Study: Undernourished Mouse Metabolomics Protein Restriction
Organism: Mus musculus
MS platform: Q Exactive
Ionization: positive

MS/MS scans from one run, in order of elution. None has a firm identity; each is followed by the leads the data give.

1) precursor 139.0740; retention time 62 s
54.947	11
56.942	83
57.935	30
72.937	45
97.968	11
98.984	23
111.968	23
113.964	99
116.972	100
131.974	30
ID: Likely inorganic or metal-containing ion. (p = 0.80)

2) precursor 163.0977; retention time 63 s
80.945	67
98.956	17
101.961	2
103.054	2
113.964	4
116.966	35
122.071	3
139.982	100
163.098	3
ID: Ion formula C8H11N4+; adduct and structure open. This scan alone may not settle the call. Much of the strong signal is not assigned to this ion.

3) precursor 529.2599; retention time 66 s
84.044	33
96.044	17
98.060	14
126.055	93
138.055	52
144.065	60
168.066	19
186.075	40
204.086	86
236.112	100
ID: Fragments with one fitting formula: 168.066 C8H10NO3+, 144.065 C6H10NO3+, 138.055 C7H8NO2+, 126.055 C6H8NO2+, 98.060 C5H8NO+, 96.044 C5H6NO+, 84.044 C4H6NO+. Candidate ion formulas, none certain: C21H41N2O13+, score 0.18.

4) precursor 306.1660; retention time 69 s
60.045	26	C2H6NO+
72.081	15	C4H10N+
86.096	78	C5H12N+
87.055	16	C3H7N2O+
116.070	5	C5H10NO2+
128.107	13	C7H14NO+
132.102	7	C6H14NO2+
159.113	7	C7H15N2O2+
173.128	100	C8H17N2O2+
201.123	36	C9H17N2O3+
ID: Likely formula C12H23N3O6 ([M+H]+, ion C12H24N3O6+). (p = 0.99).
Possible structures for C12H23N3O6 [M+H]+ (probability): Ser-Leu-Ser, CC(C)CC(NC(=O)C(N)CO)C(=O)NC(CO)C(=O)O (0.16) | Ser-Ile-Ser, CCC(C)C(NC(=O)C(N)CO)C(=O)NC(CO)C(=O)O (0.04) | something else (0.80)

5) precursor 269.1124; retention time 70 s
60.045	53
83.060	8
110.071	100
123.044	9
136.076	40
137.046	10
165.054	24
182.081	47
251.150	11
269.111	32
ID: Fragments with one fitting formula: 137.046 C5H5N4O+, 136.076 C8H10NO+, 123.044 C7H7O2+, 110.071 C5H8N3+, 83.060 C4H7N2+, 60.045 C2H6NO+.

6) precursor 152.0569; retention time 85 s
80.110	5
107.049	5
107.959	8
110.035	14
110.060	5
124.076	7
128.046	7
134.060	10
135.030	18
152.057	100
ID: Ion formula C5H6N5O+; adduct and structure open.

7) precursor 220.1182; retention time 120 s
60.044	95	C2H6NO+
61.048	30
86.096	53	C5H12N+
87.100	41
90.055	100	C3H8NO2+
132.102	33	C6H14NO2+ loss of C3H4O3
133.105	37
174.132	41
202.107	35	C9H16NO4+ loss of H2O
220.117	69	precursor
ID: [M+H]+ of C9H17NO5, probably pantothenic acid, CC(C)(CO)C(O)C(=O)NCCC(=O)O. (p = 0.85).
Possible structures for C9H17NO5 [M+H]+ (probability): pantothenic acid, CC(C)(CO)C(O)C(=O)NCCC(=O)O (0.85) | something else (0.15)

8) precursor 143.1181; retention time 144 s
55.054	15	C4H7+ loss of C3H8N2O
69.070	20	C5H9+ loss of C2H6N2O
75.055	10	C2H7N2O+ loss of C5H8
86.096	100	C5H12N+ loss of C2H3NO
97.028	17
97.065	13	C6H9O+ loss of CH6N2
97.101	18
100.112	21	C6H14N+ loss of HNCO
116.972	12
125.023	30
ID: Likely formula C7H14N2O ([M+H]+, ion C7H15N2O+). (p = 0.74)

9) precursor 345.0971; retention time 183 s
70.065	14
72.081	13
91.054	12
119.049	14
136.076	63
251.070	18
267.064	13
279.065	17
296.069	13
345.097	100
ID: Fragments with one fitting formula: 136.076 C8H10NO+, 91.054 C7H7+, 72.081 C4H10N+, 70.065 C4H8N+.

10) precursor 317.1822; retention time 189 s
86.096	84	C5H12N+
87.055	20	C3H7N2O+
99.055	20	C4H7N2O+
113.071	31	C5H9N2O+
124.040	37	C6H6NO2+
132.102	35	C6H14NO2+
141.066	56	C6H9N2O2+
158.092	80	C6H12N3O2+
186.087	100	C7H12N3O3+
254.150	18	C12H20N3O3+ loss of CH5NO2
ID: Tentatively Asn-Ala-Ile, CCC(C)C(NC(=O)C(C)NC(=O)C(N)CC(N)=O)C(=O)O or a related isomer (C13H24N4O5, [M+H]+). (p = 0.51).
Possible structures for C13H24N4O5 [M+H]+ (probability): Asn-Ala-Ile, CCC(C)C(NC(=O)C(C)NC(=O)C(N)CC(N)=O)C(=O)O (0.40) | Asn-Ala-Leu, CC(C)CC(NC(=O)C(C)NC(=O)C(N)CC(N)=O)C(=O)O (0.09) | something else (0.51)

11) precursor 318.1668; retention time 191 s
84.044	50	C4H6NO+
86.096	100	C5H12N+
102.055	57	C4H8NO2+
124.039	24	C6H6NO2+
132.102	50	C6H14NO2+
141.066	68	C6H9N2O2+
159.076	84	C6H11N2O3+
173.128	21	C8H17N2O2+
187.071	90	C7H11N2O4+
201.123	22	C9H17N2O3+
ID: Tentatively Gly-Glu-Leu, CC(C)CC(NC(=O)C(CCC(=O)O)NC(=O)CN)C(=O)O or a related isomer (C13H23N3O6, [M+H]+). (p = 0.51).
Possible structures for C13H23N3O6 [M+H]+ (probability): Gly-Glu-Leu, CC(C)CC(NC(=O)C(CCC(=O)O)NC(=O)CN)C(=O)O (0.33) | Gly-Glu-Ile, CCC(C)C(NC(=O)C(CCC(=O)O)NC(=O)CN)C(=O)O (0.09) | something else (0.58)

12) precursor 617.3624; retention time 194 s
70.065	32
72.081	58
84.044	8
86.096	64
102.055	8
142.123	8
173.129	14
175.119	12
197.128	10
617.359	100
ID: Fragments with one fitting formula: 173.129 C8H17N2O2+, 142.123 C8H16NO+, 102.055 C4H8NO2+, 86.096 C5H12N+, 84.044 C4H6NO+, 72.081 C4H10N+, 70.065 C4H8N+.

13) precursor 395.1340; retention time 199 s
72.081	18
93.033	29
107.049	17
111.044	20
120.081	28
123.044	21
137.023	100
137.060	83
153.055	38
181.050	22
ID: Fragments with one fitting formula: 153.055 C8H9O3+, 123.044 C7H7O2+, 120.081 C8H10N+, 111.044 C6H7O2+, 107.049 C7H7O+, 93.033 C6H5O+, 72.081 C4H10N+.

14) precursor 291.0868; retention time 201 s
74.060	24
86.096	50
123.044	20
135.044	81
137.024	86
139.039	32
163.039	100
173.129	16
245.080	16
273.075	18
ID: Losses from the precursor: H2O to 273.075, CH2O2 to 245.080. Fragments with one fitting formula: 139.039 C7H7O3+, 123.044 C7H7O2+, 86.096 C5H12N+, 74.060 C3H8NO+.

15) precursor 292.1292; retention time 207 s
60.045	31	C2H6NO+
118.065	11	C8H8N+
132.081	10	C9H10N+
144.081	15	C10H10N+
146.060	43	C9H8NO+
159.091	10	C10H11N2+
188.071	100	C11H10NO2+
205.097	46	C11H13N2O2+ loss of C3H5NO2
246.123	15	C13H16N3O2+ loss of CH2O2
292.128	33	precursor
ID: Likely NC(CO)C(=O)NC(Cc1c[nH]c2ccccc12)C(=O)O or a close isomer (C14H17N3O4, [M+H]+). (p = 0.74).
Possible structures for C14H17N3O4 [M+H]+ (probability): NC(CO)C(=O)NC(Cc1c[nH]c2ccccc12)C(=O)O (0.74) | something else (0.26)

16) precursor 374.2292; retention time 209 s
69.070	4
70.065	3
84.081	3
86.096	100	C5H12N+
107.049	3
130.050	3
148.060	7	C5H10NO4+
199.180	24	C11H23N2O+
227.175	18	C12H23N2O2+
261.145	8	C11H21N2O5+
ID: Tentatively Ile-Ile-Glu, CCC(C)C(N)C(=O)NC(C(=O)NC(CCC(=O)O)C(=O)O)C(C)CC or a related isomer (C17H31N3O6, [M+H]+). (p = 0.51).
Possible structures for C17H31N3O6 [M+H]+ (probability): Ile-Ile-Glu, CCC(C)C(N)C(=O)NC(C(=O)NC(CCC(=O)O)C(=O)O)C(C)CC (0.17) | Leu-Leu-Glu, CC(C)CC(N)C(=O)NC(CC(C)C)C(=O)NC(CCC(=O)O)C(=O)O (0.10) | Ile-Leu-Glu, CCC(C)C(N)C(=O)NC(CC(C)C)C(=O)NC(CCC(=O)O)C(=O)O (0.07) | Leu-Ile-Glu, CCC(C)C(NC(=O)C(N)CC(C)C)C(=O)NC(CCC(=O)O)C(=O)O (0.05) | something else (0.61)

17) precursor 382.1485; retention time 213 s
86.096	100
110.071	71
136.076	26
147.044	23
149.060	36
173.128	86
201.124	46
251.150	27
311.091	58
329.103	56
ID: Fragments with one fitting formula: 173.128 C8H17N2O2+, 136.076 C8H10NO+, 110.071 C5H8N3+, 86.096 C5H12N+.

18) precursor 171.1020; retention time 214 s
55.054	44	C4H7+
67.054	36	C5H7+
72.044	100
81.070	21	C6H9+ loss of C3H6O3
83.085	32	C6H11+ loss of C3H4O3
89.071	91
109.101	30	C8H13+ loss of CH2O3
111.080	31	C7H11O+ loss of C2H4O2
125.096	27	C8H13O+ loss of CH2O2
153.091	50	C9H13O2+ loss of H2O
ID: Likely formula C9H14O3 ([M+H]+, ion C9H15O3+). (p = 0.79)

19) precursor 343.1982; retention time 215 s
70.065	76	C4H8N+
86.096	96	C5H12N+
87.055	20	C3H7N2O+
110.072	14	C5H8N3+
116.070	49	C5H10NO2+
141.102	18	C7H13N2O+
155.118	23	C8H15N2O+
183.113	20	C9H15N2O2+
200.139	100	C9H18N3O2+
228.134	33	C10H18N3O3+
ID: Tentatively Asn-Leu-Pro, CC(C)CC(NC(=O)C(N)CC(N)=O)C(=O)N1CCCC1C(=O)O or a related isomer (C15H26N4O5, [M+H]+). (p = 0.52).
Possible structures for C15H26N4O5 [M+H]+ (probability): Asn-Ile-Pro, CCC(C)C(NC(=O)C(N)CC(N)=O)C(=O)N1CCCC1C(=O)O (0.27) | Asn-Leu-Pro, CC(C)CC(NC(=O)C(N)CC(N)=O)C(=O)N1CCCC1C(=O)O (0.09) | something else (0.64)

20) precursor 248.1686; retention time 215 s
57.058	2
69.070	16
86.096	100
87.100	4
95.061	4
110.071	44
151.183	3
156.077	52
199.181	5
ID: Fragments with one fitting formula: 86.096 C5H12N+, 69.070 C5H9+.

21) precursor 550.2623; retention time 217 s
70.065	33	C4H8N+
110.071	30	C5H8N3+
189.078	32	C9H9N4O+
190.061	44	C9H8N3O2+
217.072	31	C10H9N4O2+
235.082	100	C10H11N4O3+
304.104	73
417.186	41	C16H27N5O8+•
435.199	49	C19H27N6O6+
550.264	35	precursor
ID: Likely formula C24H35N7O8 ([M+H]+, ion C24H36N7O8+). (p = 0.84)

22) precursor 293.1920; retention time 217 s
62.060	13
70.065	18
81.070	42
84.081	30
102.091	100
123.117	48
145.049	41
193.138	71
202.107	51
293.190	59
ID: Fragments with one fitting formula: 123.117 C9H15+, 84.081 C5H10N+, 81.070 C6H9+, 70.065 C4H8N+, 62.060 C2H8NO+.

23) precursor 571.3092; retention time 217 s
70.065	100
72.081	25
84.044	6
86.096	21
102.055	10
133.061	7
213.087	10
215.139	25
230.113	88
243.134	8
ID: Fragments with one fitting formula: 102.055 C4H8NO2+, 86.096 C5H12N+, 84.044 C4H6NO+, 72.081 C4H10N+, 70.065 C4H8N+.

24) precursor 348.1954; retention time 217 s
55.054	6	C4H7+
72.081	100	C4H10N+
86.096	6	C5H12N+
97.135	2
104.053	3
150.059	4	C5H12NO2S+
171.149	39	C9H19N2O+
187.144	5	C9H19N2O2+
199.144	27	C10H19N2O2+
249.126	5	C10H21N2O3S+ loss of C5H9NO
ID: Tentatively Val-Val-Met, CSCCC(NC(=O)C(NC(=O)C(N)C(C)C)C(C)C)C(=O)O or a related isomer (C15H29N3O4S, [M+H]+). (p = 0.54).
Possible structures for C15H29N3O4S [M+H]+ (probability): Val-Val-Met, CSCCC(NC(=O)C(NC(=O)C(N)C(C)C)C(C)C)C(=O)O (0.54) | something else (0.46)

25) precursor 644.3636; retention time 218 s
70.065	20	C4H8N+
72.081	100	C4H10N+
84.044	11	C4H6NO+
86.096	11	C5H12N+
101.071	22	C4H9N2O+
102.055	27	C4H8NO2+
129.066	20	C5H9N2O2+
171.150	15	C9H19N2O+
357.177	16
456.245	16	C20H34N5O7+
ID: Likely formula C28H49N7O10 ([M+H]+, ion C28H50N7O10+). (p = 0.90).
Possible structures for C28H49N7O10 [M+H]+ (probability): CC(NC(=O)C(NC(=O)C(CCC(=O)O)NC(=O)C(C)NC(=O)CNC(=O)C(NC(=O)C(N)C(C)C)C(C)C)C(C)C)C(=O)O (in silico) (0.10) | something else (0.90)

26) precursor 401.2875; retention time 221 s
60.056	6
70.065	100	C4H8N+
71.049	5	C4H7O+
86.096	18	C5H12N+
112.087	19	C5H10N3+
183.149	6	C10H19N2O+
225.171	9	C11H21N4O+
229.155	20	C11H21N2O3+
288.203	10	C12H26N5O3+
401.287	65	precursor
ID: Likely formula C18H36N6O4 ([M+H]+, ion C18H37N6O4+). Likely class: Polypeptides. (p = 0.96).
Possible structures for C18H36N6O4 [M+H]+ (probability): Arg-Ile-Ile, CCC(C)C(NC(=O)C(NC(=O)C(N)CCCN=C(N)N)C(C)CC)C(=O)O (0.08) | Arg-Ile-Leu, CCC(C)C(NC(=O)C(N)CCCN=C(N)N)C(=O)NC(CC(C)C)C(=O)O (0.04) | Arg-Leu-Ile, CCC(C)C(NC(=O)C(CC(C)C)NC(=O)C(N)CCCN=C(N)N)C(=O)O (0.04) | something else (0.84)

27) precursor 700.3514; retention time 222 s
70.065	100	C4H8N+
72.081	13	C4H10N+
84.044	28	C4H6NO+
86.096	52	C5H12N+
102.055	28	C4H8NO2+
213.087	14	C9H13N2O4+
230.113	99	C9H16N3O4+
231.098	21	C9H15N2O5+
259.092	23	C10H15N2O6+
372.176	22
ID: Tentatively CCC(C)C(NC(=O)C(CCC(=O)O)NC(=O)C(N)CCC(=O)O)C(=O)NC(C(=O)N1CCCC1C(=O)NC(CC(N)=O)C(=O)O)C(C)C or a related isomer (C30H49N7O12, [M+H]+). (p = 0.54).
Possible structures for C30H49N7O12 [M+H]+ (probability): CCC(C)C(NC(=O)C(CCC(=O)O)NC(=O)C(N)CCC(=O)O)C(=O)NC(C(=O)N1CCCC1C(=O)NC(CC(N)=O)C(=O)O)C(C)C (0.54) | something else (0.46)

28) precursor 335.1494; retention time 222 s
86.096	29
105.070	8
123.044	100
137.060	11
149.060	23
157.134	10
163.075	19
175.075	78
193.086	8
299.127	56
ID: Losses from the precursor: 2 H2O to 299.127. Fragments with one fitting formula: 157.134 C8H17N2O+, 123.044 C7H7O2+, 105.070 C8H9+, 86.096 C5H12N+.

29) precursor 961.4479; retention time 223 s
60.045	62	C2H6NO+
70.065	100	C4H8N+
84.044	46	C4H6NO+
86.096	49	C5H12N+
102.055	62	C4H8NO2+
129.066	24	C5H9N2O2+
157.061	24	C6H9N2O3+
217.081	21	C8H13N2O5+
230.114	45	C9H16N3O4+
732.339	29
ID: Tentatively CCC(C)C(NC(=O)C(CCC(=O)O)NC(=O)C(CCC(=O)O)NC(=O)C(CO)NC(=O)C(CO)NC(=O)C(N)CO)C(=O)NC(C(=O)N1CCCC1C(=O)NC(CC(N)=O)C(=O)O)C(C)C or a related isomer (C39H64N10O18, [M+H]+). (p = 0.52).
Possible structures for C39H64N10O18 [M+H]+ (probability): CCC(C)C(NC(=O)C(CCC(=O)O)NC(=O)C(CCC(=O)O)NC(=O)C(CO)NC(=O)C(CO)NC(=O)C(N)CO)C(=O)NC(C(=O)N1CCCC1C(=O)NC(CC(N)=O)C(=O)O)C(C)C (0.12) | CC(C)CC(NC(=O)C(CCC(=O)O)NC(=O)C(CCC(=O)O)NC(=O)C(CO)NC(=O)C(CO)NC(=O)C(N)CO)C(=O)NC(C(=O)N1CCCC1C(=O)NC(CC(N)=O)C(=O)O)C(C)C (in silico) (0.03) | something else (0.85)

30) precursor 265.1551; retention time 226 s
55.055	10	C4H7+
72.081	100	C4H10N+
120.081	11	C8H10N+
166.086	11	C9H12NO2+ loss of C5H9NO
265.155	5	precursor
ID: Likely Valylphenylalanine, CC(C)C(N)C(=O)NC(Cc1ccccc1)C(=O)O or a close isomer (C14H20N2O3, [M+H]+). (p = 0.77).
Possible structures for C14H20N2O3 [M+H]+ (probability): Valylphenylalanine, CC(C)C(N)C(=O)NC(Cc1ccccc1)C(=O)O (0.77) | something else (0.23)

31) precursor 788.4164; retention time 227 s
70.065	100	C4H8N+
84.045	16	C4H6NO+
86.096	24	C5H12N+
102.055	12	C4H8NO2+
112.087	44	C5H10N3+
140.082	8	C6H10N3O+
230.113	8	C9H16N3O4+
241.129	48	C10H17N4O3+
269.124	12	C11H17N4O4+
788.414	73	precursor
ID: Likely formula C33H57N9O13 ([M+H]+, ion C33H58N9O13+). (p = 0.80)

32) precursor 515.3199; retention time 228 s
70.065	9	C4H8N+
72.081	100	C4H10N+
86.096	8	C5H12N+
171.149	6	C9H19N2O+
183.113	6	C9H15N2O2+
199.144	5	C10H19N2O2+
228.135	21	C10H18N3O3+
299.207	7	C14H27N4O3+
327.203	19	C15H27N4O4+
426.268	9
ID: Likely formula C23H42N6O7 ([M+H]+, ion C23H43N6O7+). (p = 0.80).
Possible structures for C23H42N6O7 [M+H]+ (probability): CC(NC(=O)C(NC(=O)C(C)NC(=O)CNC(=O)C(NC(=O)C(N)C(C)C)C(C)C)C(C)C)C(=O)O (in silico) (0.13) | something else (0.87)

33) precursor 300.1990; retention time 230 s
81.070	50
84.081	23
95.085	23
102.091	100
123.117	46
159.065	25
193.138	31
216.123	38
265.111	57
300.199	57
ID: Fragments with one fitting formula: 123.117 C9H15+, 102.091 C5H12NO+, 95.085 C7H11+, 84.081 C5H10N+, 81.070 C6H9+.

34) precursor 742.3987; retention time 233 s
70.065	100	C4H8N+
72.081	19	C4H10N+
86.096	26	C5H12N+
127.086	13	C6H11N2O+
155.081	36	C7H11N2O2+
197.129	8	C10H17N2O2+
284.124	31	C12H18N3O5+
397.207	7
496.277	8
742.395	28	precursor
ID: Tentatively CCC(C)C(NC(=O)C(CCC(=O)O)NC(=O)CNC(=O)C1CCCN1C(=O)C(N)C(C)C)C(=O)NC(C(=O)NC(CCC(=O)O)C(=O)O)C(C)C or a related isomer (C33H55N7O12, [M+H]+). (p = 0.51).
Possible structures for C33H55N7O12 [M+H]+ (probability): CCC(C)C(NC(=O)C(CCC(=O)O)NC(=O)CNC(=O)C1CCCN1C(=O)C(N)C(C)C)C(=O)NC(C(=O)NC(CCC(=O)O)C(=O)O)C(C)C (0.43) | CC(C)CC(NC(=O)C(CCC(=O)O)NC(=O)CNC(=O)C1CCCN1C(=O)C(N)C(C)C)C(=O)NC(C(=O)NC(CCC(=O)O)C(=O)O)C(C)C (in silico) (0.03) | something else (0.54)
